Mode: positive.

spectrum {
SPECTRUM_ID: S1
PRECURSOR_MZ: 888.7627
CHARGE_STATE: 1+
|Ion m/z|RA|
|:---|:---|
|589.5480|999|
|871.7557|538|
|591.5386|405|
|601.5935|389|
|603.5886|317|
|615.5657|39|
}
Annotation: The ion is C55H102NO7+. This scan alone may not settle the call. Eluted at 25.6 min.

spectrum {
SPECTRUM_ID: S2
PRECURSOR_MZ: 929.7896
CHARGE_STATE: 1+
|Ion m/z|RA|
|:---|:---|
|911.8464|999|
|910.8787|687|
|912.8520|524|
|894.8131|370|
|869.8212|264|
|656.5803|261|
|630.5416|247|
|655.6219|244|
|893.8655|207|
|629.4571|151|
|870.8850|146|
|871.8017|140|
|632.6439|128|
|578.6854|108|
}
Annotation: Ion formula probably C57H110KO6+. Eluted at 25.7 min.

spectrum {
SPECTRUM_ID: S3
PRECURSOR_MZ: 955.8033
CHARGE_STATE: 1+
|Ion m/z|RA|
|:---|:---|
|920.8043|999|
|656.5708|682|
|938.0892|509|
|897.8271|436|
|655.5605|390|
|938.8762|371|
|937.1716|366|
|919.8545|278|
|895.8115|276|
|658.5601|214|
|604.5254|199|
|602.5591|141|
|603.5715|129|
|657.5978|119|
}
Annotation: Ion formula probably C59H107N2O7+. This ion alone may not settle the call. Eluted at 25.7 min.

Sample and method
Source: Homo sapiens
MS platform: LTQ Velos ETD
This injection: clinical group: reference population, no known metabolic disease; material: blood plasma; method: LC-MS/MS lipidomics positive mode
Study: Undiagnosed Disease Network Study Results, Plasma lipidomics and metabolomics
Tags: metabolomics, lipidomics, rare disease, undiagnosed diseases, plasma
